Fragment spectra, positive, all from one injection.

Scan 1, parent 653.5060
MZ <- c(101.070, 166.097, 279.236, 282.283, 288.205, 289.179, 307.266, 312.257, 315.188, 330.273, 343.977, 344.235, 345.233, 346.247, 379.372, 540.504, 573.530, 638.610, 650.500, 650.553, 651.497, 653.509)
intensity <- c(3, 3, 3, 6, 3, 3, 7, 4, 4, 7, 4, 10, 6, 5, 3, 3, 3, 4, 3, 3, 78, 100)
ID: Best ion formula, uncertain: C40H70NaO5+. This ion alone may not settle the call. Retention 815 s.

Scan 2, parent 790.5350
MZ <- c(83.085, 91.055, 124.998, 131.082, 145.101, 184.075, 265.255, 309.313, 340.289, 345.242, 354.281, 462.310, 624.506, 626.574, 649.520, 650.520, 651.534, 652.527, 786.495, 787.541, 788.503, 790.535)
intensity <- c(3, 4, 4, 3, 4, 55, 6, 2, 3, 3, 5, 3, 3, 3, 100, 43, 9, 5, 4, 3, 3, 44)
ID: Composition C45H77NO8P+; not identified further. Retention 774 s.

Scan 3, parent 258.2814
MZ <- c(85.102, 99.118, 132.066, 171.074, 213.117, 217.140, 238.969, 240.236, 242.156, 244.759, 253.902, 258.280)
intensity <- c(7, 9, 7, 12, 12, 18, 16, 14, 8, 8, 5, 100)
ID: By mass alone: 99.118 C7H15+, 85.102 C6H13+. Retention 759 s.

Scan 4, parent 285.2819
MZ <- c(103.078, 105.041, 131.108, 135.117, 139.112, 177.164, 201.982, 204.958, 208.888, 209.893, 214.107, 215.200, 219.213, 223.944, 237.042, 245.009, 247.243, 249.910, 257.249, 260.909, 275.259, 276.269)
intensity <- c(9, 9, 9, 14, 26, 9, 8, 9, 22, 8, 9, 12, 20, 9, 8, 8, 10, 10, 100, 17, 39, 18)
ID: Tentatively ethyl hexadecanoate, CCCCCCCCCCCCCCCC(=O)OCC or a related isomer (C18H36O2, [M+H]+). (p = 0.69). Retention 900 s.
Peak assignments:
- 257.249 C16H33O2+ (loss of C2H4)
- 219.213 C16H27+ (loss of C2H10O2)
- 215.200 C13H27O2+ (loss of C5H10)
- 139.112 C9H15O+
- 135.117 C10H15+
- 131.108 C7H15O2+
Candidates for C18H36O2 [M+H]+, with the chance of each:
- ethyl hexadecanoate, CCCCCCCCCCCCCCCC(=O)OCC 0.44
- not listed 0.56

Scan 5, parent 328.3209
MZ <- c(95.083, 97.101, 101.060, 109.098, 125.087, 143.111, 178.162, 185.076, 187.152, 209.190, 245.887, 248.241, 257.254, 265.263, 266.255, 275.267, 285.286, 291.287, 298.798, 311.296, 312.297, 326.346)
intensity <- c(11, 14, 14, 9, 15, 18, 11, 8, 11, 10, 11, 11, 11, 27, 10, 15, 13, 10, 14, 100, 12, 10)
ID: Likely formula C20H41NO2 ([M+H]+, ion C20H42NO2+). Some main peaks are unassigned, so the spectrum may be mixed. Retention 736 s.

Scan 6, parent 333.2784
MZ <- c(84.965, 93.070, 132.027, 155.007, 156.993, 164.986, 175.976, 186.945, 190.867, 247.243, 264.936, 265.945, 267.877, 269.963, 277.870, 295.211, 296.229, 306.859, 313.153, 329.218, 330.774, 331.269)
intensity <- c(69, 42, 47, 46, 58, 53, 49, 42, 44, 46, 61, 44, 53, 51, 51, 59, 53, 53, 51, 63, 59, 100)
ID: Best ion formula, uncertain: C20H38NaO2+. This ion alone may not settle the call. Some main peaks are unassigned, so the spectrum may be mixed. Retention 901 s.

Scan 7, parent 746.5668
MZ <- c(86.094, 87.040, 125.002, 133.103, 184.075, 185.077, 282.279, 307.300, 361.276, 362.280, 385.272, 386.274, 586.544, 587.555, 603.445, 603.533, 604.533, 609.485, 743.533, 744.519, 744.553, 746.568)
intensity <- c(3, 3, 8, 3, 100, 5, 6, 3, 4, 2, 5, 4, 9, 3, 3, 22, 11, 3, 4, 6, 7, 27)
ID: Likely formula C41H80NO8P ([M+H]+, ion C41H81NO8P+). Class: Glycerophospholipids. (p = 0.83). Retention 745 s.
Peak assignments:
- 746.568 C41H81NO8P+ (precursor)
- 604.533 C38H70NO4+
- 386.274 C24H36NO3+
- 361.276 C23H37O3+
- 282.279 C18H36NO+
- 125.002 C2H6O4P+

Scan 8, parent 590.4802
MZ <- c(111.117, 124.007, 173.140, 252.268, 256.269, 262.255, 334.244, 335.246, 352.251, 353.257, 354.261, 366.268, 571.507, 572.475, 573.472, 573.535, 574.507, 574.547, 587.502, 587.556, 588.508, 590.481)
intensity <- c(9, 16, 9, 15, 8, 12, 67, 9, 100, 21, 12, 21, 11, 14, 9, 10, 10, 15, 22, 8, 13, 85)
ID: Tentatively 3-hydroxy-2-(pentadecanoylamino)octadecane-1-sulfonic acid, CCCCCCCCCCCCCCCC(O)C(CS(=O)(=O)O)NC(=O)CCCCCCCCCCCCCC or a related isomer (C33H67NO5S, [M+H]+). A better scan would help confirm this. (p = 0.66). Retention 740 s.
Peak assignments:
- 590.481 C33H68NO5S+ (precursor)
- 572.475 C33H66NO4S+ (loss of H2O)
- 366.268 C18H40NO4S+
- 352.251 C17H38NO4S+
- 334.244 C17H36NO3S+
- 262.255 C18H32N+
- 252.268 C17H34N+
- 124.007 C2H6NO3S+
- 111.117 C8H15+
Candidates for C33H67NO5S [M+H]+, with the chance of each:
- 2-(hexadecanoylamino)-3-hydroxyheptadecane-1-sulfonic acid, CCCCCCCCCCCCCCCC(=O)NC(CS(=O)(=O)O)C(O)CCCCCCCCCCCCCC 0.28
- 3-hydroxy-2-(pentadecanoylamino)octadecane-1-sulfonic acid, CCCCCCCCCCCCCCCC(O)C(CS(=O)(=O)O)NC(=O)CCCCCCCCCCCCCC 0.05
- not listed 0.67

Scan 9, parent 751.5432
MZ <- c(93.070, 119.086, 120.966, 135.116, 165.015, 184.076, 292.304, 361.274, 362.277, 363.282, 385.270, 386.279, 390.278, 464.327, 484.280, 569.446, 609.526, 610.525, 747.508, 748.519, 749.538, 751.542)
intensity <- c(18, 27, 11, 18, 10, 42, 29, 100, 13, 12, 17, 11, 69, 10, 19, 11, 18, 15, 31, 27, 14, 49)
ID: Neutral losses: C2H8NO4P to 610.525. Retention 865 s.

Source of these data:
Sample origin: Mus musculus
MS platform: maXis
Preparation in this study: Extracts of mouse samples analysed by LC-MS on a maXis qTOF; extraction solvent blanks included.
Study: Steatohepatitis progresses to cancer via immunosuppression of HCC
Tags: HCC, NAFLD, NASH
Repository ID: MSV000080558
